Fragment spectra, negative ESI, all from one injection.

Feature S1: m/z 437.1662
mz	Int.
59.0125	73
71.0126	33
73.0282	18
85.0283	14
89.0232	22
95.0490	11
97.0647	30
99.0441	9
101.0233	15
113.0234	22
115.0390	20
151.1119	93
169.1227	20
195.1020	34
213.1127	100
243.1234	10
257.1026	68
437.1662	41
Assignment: Precursor loses C6H12O6 to 257.1026. Formula: undetermined. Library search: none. CE 27.5.

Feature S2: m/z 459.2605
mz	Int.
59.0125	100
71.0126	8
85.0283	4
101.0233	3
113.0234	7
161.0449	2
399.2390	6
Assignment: Candidate ion formulas, none certain: C24H35N4O5- (score 0.11, explains 88%). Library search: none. CE 27.5.

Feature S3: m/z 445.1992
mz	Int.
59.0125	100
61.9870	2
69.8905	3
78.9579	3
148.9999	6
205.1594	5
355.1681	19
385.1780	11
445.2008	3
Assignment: Precursor loses C2H4O2 to 385.1780. Formula: undetermined. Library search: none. CE 27.5.

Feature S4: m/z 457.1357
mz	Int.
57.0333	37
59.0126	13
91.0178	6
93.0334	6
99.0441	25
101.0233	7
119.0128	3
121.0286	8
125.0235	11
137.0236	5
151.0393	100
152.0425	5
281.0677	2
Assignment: Candidate ion formulas, none certain: C21H21N4O8- (score 0.24, explains 96%). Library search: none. CE 27.5.

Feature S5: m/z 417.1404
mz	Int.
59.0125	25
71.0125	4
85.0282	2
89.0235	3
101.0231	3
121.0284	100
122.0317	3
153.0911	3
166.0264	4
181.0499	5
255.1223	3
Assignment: Candidate ion formulas, none certain: C20H22FN4O3S- (score 0.83, explains 100%). If right, neutral C20H23FN4O3S, [M-H]-. Assuming C20H22FN4O3S-: assigned ions: 181.0499 C10H10FS-, 166.0264 C6H4N3O3-. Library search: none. CE 27.5.

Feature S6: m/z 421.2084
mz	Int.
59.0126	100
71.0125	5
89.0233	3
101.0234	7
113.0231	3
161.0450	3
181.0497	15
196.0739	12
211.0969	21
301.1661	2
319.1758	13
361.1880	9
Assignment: Candidate ion formulas, none certain: C20H29N4O6- (score 0.10, explains 90%). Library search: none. CE 27.5.

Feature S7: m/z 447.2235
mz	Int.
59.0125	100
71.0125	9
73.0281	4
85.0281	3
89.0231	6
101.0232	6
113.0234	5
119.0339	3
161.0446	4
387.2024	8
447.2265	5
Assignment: Best ion formula, uncertain: C21H35O10-. This spectrum alone may not be enough to confirm it. CE 27.5.

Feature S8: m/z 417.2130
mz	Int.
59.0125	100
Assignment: Best ion formula, uncertain: C20H33O9-. CE 27.5.

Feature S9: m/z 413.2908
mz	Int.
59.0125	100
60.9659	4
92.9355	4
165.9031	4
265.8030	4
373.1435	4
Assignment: Ion C23H41O6-, likely [M-H]- of C23H42O6; structure open. CE 27.5.

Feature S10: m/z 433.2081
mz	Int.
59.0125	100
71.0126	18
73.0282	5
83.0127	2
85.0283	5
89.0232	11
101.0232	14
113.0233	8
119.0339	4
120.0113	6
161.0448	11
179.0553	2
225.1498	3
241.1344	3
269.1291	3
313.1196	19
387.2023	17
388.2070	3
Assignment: Best ion formula, uncertain: C20H33O10-. This spectrum alone may not be enough to confirm it. CE 27.5.

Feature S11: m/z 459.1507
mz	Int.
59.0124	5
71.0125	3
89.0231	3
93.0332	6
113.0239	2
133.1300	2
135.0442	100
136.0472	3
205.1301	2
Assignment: Ion C20H27O12-, likely [M-H]- of C20H28O12; structure open. CE 27.5.

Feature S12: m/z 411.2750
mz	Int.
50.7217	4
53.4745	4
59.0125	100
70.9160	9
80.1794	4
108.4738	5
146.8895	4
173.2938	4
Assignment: Ion C23H39O6-, likely [M-H]- of C23H40O6; structure open. CE 27.5.

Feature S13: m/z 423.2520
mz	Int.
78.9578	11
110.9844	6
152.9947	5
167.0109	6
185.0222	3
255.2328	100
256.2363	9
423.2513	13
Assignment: Candidate ion formulas, none certain: C20H40O7P- (score 0.29, explains 41%). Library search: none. CE 27.5.

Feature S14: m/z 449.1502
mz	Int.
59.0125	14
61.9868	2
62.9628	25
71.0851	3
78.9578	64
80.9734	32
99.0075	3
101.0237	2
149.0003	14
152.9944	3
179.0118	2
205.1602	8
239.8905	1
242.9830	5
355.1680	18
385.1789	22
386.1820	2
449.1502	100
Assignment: Ion C19H31O8P2-, likely [M-H]- of C19H32O8P2; structure open. CE 27.5.

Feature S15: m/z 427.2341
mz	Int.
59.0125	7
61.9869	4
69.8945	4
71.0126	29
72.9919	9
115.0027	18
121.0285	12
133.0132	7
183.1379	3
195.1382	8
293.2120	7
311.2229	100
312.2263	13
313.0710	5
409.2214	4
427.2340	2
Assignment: Candidate ion formulas, none certain: C23H31N4O4- (score 0.40, explains 70%). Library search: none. CE 27.5.

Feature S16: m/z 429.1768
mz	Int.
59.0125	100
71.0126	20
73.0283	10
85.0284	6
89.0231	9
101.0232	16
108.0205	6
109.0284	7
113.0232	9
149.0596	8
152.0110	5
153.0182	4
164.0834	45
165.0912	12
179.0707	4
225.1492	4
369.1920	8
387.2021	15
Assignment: The ion is C20H29O10-. CE 27.5.

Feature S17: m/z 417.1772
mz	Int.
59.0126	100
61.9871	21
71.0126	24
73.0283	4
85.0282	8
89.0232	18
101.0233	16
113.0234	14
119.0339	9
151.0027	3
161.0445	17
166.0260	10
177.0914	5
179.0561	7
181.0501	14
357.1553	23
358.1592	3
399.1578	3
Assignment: By mass alone: 166.0260 C6H4N3O3-. Candidate ion formulas, none certain: C20H25N4O6- (score 0.13, explains 78%). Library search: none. CE 27.5.

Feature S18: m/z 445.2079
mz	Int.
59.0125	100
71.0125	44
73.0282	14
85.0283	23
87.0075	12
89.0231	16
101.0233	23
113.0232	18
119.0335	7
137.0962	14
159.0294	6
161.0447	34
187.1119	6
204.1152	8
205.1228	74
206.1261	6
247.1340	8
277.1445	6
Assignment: Best ion formula, uncertain: C21H33O10-. This spectrum alone may not be enough to confirm it. CE 27.5.

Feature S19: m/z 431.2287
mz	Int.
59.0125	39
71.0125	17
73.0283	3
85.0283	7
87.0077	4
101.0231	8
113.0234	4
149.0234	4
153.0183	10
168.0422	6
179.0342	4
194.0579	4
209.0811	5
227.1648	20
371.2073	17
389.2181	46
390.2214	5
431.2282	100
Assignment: The ion is C21H35O9-. CE 27.5.

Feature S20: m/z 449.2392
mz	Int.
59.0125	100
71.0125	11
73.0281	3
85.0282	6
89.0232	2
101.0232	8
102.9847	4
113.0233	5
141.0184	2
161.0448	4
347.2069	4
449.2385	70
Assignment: Best ion formula, uncertain: C21H37O10-. This spectrum alone may not be enough to confirm it. CE 27.5.

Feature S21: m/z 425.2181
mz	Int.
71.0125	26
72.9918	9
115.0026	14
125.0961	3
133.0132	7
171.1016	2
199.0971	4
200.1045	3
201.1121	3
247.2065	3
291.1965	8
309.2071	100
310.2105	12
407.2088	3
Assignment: Candidate ion formulas, none certain: C23H29N4O4- (score 0.10, explains 87%). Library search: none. CE 27.5.

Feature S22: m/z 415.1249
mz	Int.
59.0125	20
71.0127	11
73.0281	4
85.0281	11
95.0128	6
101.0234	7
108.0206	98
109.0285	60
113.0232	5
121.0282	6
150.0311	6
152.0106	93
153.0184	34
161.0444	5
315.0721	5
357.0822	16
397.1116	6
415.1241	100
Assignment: Candidate ion formulas, none certain: C20H20FN4O3S- (score 0.87, explains 94%); C19H19N4O7- (score 0.11, explains 86%). If right, neutral C20H21FN4O3S, [M-H]-. Assuming C20H20FN4O3S-: main product ions: 357.0822 C17H14FN4O2S-, 161.0444 C7H10FOS-, 153.0184 C8H6FS-, 150.0311 C6H4N3O2-, 108.0206 C4H2N3O-. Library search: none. CE 27.5.

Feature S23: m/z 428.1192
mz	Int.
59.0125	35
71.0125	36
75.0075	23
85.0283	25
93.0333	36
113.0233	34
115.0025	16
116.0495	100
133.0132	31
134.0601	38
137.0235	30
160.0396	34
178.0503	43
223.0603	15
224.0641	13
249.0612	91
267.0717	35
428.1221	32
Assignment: The ion is C18H22NO11-. CE 27.5.

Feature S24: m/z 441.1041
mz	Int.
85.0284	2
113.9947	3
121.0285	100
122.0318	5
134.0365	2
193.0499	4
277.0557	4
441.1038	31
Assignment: Formula: undetermined. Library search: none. CE 27.5.

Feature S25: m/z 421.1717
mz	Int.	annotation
59.0126	27
71.0125	14
73.0282	36
80.9638	4
85.0282	3
89.0231	16
101.0235	7
113.0233	7
119.0341	7
123.0807	15
167.0707	74	C9H11O3-
168.0737	5
179.0547	6
197.1179	15	C11H17O3-
241.1080	94	C12H17O5-
242.1119	7
347.1363	5	C15H23O9- (C3H6O2 lost)
421.1714	100	C18H29O11- (precursor)
Assignment: Best ion formula, uncertain: C18H29O11-. This spectrum alone may not be enough to confirm it. Estimated probability 0.65. CE 27.5.

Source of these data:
Species named by the depositors: Opuntia dillenii
Mass spectrometer: Q Exactive
Title: Reference metabolome of Opuntia dillenii, several tissues, redundant spectra removed
